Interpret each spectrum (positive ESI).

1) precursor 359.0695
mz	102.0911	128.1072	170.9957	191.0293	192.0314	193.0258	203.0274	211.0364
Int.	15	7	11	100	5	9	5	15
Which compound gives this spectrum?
By mass alone: 128.1072 C7H14NO+, 102.0911 C5H12NO+. Retention 1.4 min.

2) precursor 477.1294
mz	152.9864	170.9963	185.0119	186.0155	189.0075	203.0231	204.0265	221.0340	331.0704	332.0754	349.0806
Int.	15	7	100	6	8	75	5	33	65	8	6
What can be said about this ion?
Reads as metal adduct ion. Confidence 0.73. Retention 1.4 min.

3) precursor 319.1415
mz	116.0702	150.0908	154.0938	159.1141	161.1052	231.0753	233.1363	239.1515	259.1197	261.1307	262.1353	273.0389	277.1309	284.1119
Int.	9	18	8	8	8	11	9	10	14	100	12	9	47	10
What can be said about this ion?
Precursor loses C2H2O to 277.1309, C2H4O2 to 259.1197. By mass alone: 116.0702 C5H10NO2+. Retention 2.2 min.

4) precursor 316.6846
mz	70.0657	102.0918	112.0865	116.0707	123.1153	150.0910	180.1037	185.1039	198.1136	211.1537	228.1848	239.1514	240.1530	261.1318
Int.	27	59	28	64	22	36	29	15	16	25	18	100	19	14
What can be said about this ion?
By mass alone: 116.0707 C5H10NO2+, 112.0865 C5H10N3+, 102.0918 C5H12NO+, 70.0657 C4H8N+. Commonly read as 70.0657 (proline immonium), though other structures fit. Retention 2.3 min.

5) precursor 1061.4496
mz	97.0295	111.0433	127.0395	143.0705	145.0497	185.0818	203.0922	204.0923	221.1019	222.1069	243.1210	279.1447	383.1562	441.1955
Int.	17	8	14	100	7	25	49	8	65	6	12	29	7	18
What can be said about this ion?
By mass alone: 145.0497 C6H9O4+, 143.0705 C7H11O3+, 127.0395 C6H7O3+. Retention 2.3 min.

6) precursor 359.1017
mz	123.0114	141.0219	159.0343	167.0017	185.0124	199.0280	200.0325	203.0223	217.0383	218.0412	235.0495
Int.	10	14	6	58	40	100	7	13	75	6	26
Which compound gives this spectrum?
Formula candidates: C13H19N4O6S+ (91% of fragment height). Retention 2.4 min.

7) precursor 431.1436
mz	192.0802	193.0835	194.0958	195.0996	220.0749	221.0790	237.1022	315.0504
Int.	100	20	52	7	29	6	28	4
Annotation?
Best ion formula, uncertain: C21H23N2O8+. Confidence 0.60. Retention 2.6 min.
Chance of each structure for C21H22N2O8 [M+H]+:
  NC(=O)N1c2ccccc2CC(OC2OC(C(=O)O)C(O)C(O)C2O)c2ccccc21: 0.48
  none of these: 0.52
Fragment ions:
  315.0504: C16H11O7+
  237.1022: C15H13N2O+
  220.0749: C15H10NO+
  194.0958: C14H12N+
  192.0802: C14H10N+

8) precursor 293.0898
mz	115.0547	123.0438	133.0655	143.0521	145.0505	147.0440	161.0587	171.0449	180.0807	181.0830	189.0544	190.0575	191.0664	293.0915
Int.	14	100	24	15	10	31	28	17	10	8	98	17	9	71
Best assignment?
[M+Na]+ of C15H14N2O3, probably 10,11-Dihydro-10,11-dihydroxycarbamazepine, NC(=O)N1c2ccccc2C(O)C(O)c2ccccc21. Class: Benzazepines. This ion alone may not settle the call. Confidence 0.74. Retention 2.6 min.
Fragment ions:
  293.0915: C15H14N2NaO3+ (precursor)
  189.0544: C11H9O3+
  180.0807: C13H10N+
  171.0449: C11H7O2+
  147.0440: C9H7O2+
  145.0505: C7H8NNaO+•
  133.0655: C9H9O+
  123.0438: C7H7O2+
  115.0547: C9H7+

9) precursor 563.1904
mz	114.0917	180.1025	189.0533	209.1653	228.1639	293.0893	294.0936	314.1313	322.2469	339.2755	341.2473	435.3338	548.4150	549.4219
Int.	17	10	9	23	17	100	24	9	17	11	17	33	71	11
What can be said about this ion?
Composition C30H28N4NaO6+; not identified further. This ion alone may not settle the call. Retention 2.6 min.

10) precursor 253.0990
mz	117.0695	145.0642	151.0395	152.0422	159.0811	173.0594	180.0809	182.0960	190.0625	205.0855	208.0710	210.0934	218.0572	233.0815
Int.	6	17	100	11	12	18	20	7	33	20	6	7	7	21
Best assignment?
By mass alone: 117.0695 C9H9+. Formula candidates: C13H18O3P+ (46% of fragment height). Retention 2.7 min.

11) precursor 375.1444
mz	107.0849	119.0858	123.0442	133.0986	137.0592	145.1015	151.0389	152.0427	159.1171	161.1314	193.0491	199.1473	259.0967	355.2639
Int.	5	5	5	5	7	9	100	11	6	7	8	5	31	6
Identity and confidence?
Ion C20H23O7+, likely [M+H]+ of C20H22O7; structure open. Confidence 0.76. Retention 3.0 min.
Fragment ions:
  259.0967: C15H15O4+
  193.0491: C10H9O4+
  159.1171: C12H15+
  151.0389: C8H7O3+
  145.1015: C11H13+
  137.0592: C8H9O2+
  123.0442: C7H7O2+
  119.0858: C9H11+
  107.0849: C8H11+

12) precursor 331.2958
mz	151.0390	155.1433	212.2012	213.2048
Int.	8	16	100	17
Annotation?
Tentatively CCCCCCCCCC(=O)NCCC[N+](C)(C)CC(O)CO (C18H39N2O3, [M]+). Class: Fatty Acyls. Confidence 0.50. Retention 3.0 min.
Chance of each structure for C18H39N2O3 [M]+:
  CCCCCCCCCC(=O)NCCC[N+](C)(C)CC(O)CO: 0.50
  none of these: 0.50
Fragment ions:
  212.2012: C13H26NO+
  155.1433: C10H19O+

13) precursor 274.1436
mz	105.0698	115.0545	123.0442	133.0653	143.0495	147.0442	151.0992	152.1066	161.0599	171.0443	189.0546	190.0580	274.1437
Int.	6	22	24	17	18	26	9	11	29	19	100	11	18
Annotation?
Tentatively O=C(C=CC=Cc1ccc(O)c(O)c1)N1CCCCC1 (C16H19NO3, [M+H]+). Confidence 0.65. Retention 3.0 min.
Chance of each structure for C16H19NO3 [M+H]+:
  O=C(C=CC=Cc1ccc(O)c(O)c1)N1CCCCC1: 0.65
  O=C(C=CC=Cc1cccc(O)c1O)N1CCCCC1 (in silico): 0.03
  none of these: 0.32
Fragment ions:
  274.1437: C16H20NO3+ (precursor)
  189.0546: C11H9O3+
  171.0443: C11H7O2+
  161.0599: C10H9O2+
  152.1066: C9H14NO+
  147.0442: C9H7O2+
  143.0495: C10H7O+
  133.0653: C9H9O+
  123.0442: C7H7O2+
  115.0545: C9H7+
  105.0698: C8H9+

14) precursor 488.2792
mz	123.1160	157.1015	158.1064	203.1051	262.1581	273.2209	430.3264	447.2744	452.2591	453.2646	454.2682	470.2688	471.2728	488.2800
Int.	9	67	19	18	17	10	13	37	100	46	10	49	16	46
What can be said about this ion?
Precursor loses H2O to 470.2688, 2 H2O to 452.2591. By mass alone: 157.1015 C12H13+. Formula candidates: C23H42N3O6S+ (63% of fragment height). Retention 3.1 min.

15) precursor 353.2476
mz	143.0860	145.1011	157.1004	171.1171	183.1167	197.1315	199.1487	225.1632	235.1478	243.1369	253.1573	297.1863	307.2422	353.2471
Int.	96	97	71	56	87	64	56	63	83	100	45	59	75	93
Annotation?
Composition C24H33O2+; not identified further. Class: Steroids and steroid derivatives. May be an in-source fragment. Confidence 1.00. Retention 3.3 min.
Fragment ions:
  353.2471: C24H33O2+ (precursor)
  307.2422: C23H31+
  297.1863: C20H25O2+
  235.1478: C18H19+
  225.1632: C17H21+
  199.1487: C15H19+
  183.1167: C14H15+
  171.1171: C13H15+
  157.1004: C12H13+
  145.1011: C11H13+
  143.0860: C11H11+

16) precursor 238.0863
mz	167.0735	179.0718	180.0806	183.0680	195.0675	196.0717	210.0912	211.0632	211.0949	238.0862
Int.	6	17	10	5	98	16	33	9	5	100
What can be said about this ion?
Ion C15H12NO2+, likely [M+H]+ of C15H11NO2; structure open. Confidence 0.89. Retention 3.4 min.
Fragment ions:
  238.0862: C15H12NO2+ (precursor)
  210.0912: C14H12NO+
  195.0675: C13H9NO+•
  180.0806: C13H10N+

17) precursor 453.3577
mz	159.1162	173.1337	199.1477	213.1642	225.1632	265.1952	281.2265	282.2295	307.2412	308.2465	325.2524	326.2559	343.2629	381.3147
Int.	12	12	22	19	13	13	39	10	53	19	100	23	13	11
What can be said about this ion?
Composition C27H49O5+; not identified further. Some main peaks are unassigned, so the spectrum may be mixed. Retention 3.7 min.

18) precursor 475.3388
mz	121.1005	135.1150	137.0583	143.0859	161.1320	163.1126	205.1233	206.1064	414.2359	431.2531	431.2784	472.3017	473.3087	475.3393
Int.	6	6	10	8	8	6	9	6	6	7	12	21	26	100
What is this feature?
Composition C27H48NaO5+; not identified further. This ion alone may not settle the call. Retention 3.7 min.

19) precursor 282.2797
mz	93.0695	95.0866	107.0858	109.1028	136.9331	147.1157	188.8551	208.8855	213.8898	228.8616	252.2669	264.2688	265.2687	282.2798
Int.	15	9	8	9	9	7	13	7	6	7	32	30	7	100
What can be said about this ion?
Composition C18H36NO+; not identified further. Retention 4.5 min.

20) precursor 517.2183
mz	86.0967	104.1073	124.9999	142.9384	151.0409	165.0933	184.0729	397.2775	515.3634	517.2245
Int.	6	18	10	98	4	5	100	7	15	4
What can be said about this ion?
By mass alone: 104.1073 C5H14NO+, 86.0967 C5H12N+. Commonly read as 104.1073 (choline), though other structures fit. Retention 4.6 min.

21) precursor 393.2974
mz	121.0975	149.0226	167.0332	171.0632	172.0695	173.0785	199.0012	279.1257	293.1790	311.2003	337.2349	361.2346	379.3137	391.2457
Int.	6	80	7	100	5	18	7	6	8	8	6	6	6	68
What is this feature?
Best ion formula, uncertain: C22H42NaO4+. The call may need more than this one scan. Retention 4.7 min.

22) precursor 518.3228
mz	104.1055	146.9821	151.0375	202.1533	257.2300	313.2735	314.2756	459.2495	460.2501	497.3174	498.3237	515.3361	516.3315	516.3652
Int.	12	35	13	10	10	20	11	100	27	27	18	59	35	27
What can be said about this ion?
Tentatively the lipid LPC 16:0 (C24H50NO7P, [M+Na]+). Retention 4.9 min.

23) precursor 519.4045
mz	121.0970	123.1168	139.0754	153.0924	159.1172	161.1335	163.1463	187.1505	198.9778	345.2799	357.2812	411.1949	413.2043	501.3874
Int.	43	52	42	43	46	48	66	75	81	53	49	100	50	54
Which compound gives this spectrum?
Best ion formula, uncertain: C32H55O5+. Retention 5.9 min.

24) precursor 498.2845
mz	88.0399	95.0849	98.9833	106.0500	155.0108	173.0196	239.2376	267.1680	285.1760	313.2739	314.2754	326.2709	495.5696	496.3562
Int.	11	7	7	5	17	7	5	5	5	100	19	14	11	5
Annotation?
Likely the lipid LPS 16:0 (C22H44NO9P, [M+H]+). Confidence 0.74. Retention 6.1 min.
Fragment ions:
  313.2739: C19H37O3+
  239.2376: C16H31O+
  155.0108: C3H8O5P+
  106.0500: C3H8NO3+
  98.9833: H4O4P+
  95.0849: C7H11+
  88.0399: C3H6NO2+

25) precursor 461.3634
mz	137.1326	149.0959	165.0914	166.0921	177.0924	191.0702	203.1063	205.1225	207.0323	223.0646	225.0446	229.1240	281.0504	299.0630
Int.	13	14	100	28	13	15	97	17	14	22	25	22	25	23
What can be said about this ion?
By mass alone: 165.0914 C10H13O2+, 149.0959 C10H13O+, 137.1326 C10H17+. Retention 6.2 min.

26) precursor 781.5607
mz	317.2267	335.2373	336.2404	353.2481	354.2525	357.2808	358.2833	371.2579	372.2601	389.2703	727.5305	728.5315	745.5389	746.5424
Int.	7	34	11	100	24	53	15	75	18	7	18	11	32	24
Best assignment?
Ion C48H77O8+, likely [M+H]+ of C48H76O8; structure open. Class: Steroids and steroid derivatives. Confidence 0.75. Retention 6.2 min.
Chance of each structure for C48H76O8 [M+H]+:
  CC(CCC(=O)O)C1CCC2C3C(O)CC4CC(OC(=O)CCC(C)C5CCC6C7C(=O)CC8CC(O)CCC8(C)C7CC(O)C56C)CCC4(C)C3CCC12C (in silico): 0.14
  none of these: 0.86
Fragment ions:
  745.5389: C48H73O6+
  727.5305: C48H71O5+
  389.2703: C24H37O4+
  371.2579: C24H35O3+
  353.2481: C24H33O2+
  335.2373: C24H31O+
  317.2267: C24H29+

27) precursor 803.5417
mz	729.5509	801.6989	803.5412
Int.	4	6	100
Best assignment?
Composition C48H76NaO8+; not identified further. This ion alone may not settle the call. Retention 6.2 min.

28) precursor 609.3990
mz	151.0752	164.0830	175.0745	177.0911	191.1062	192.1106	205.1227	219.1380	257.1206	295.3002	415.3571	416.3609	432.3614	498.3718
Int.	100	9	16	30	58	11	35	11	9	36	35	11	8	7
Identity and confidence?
Best ion formula, uncertain: C34H57O9+. Confidence 0.80. Retention 6.5 min.
Fragment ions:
  415.3571: C28H47O2+
  295.3002: C20H39O+
  219.1380: C14H19O2+
  205.1227: C13H17O2+
  191.1062: C12H15O2+
  177.0911: C11H13O2+
  175.0745: C11H11O2+
  151.0752: C9H11O2+

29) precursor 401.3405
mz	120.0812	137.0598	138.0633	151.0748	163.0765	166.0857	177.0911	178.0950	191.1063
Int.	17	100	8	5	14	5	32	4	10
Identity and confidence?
Formula candidates: C27H45O2+ (49% of fragment height). Assuming C27H45O2+: main product ions: 191.1063 C12H15O2+, 177.0911 C11H13O2+, 163.0765 C10H11O2+, 151.0748 C9H11O2+, 137.0598 C8H9O2+. Retention 6.9 min.
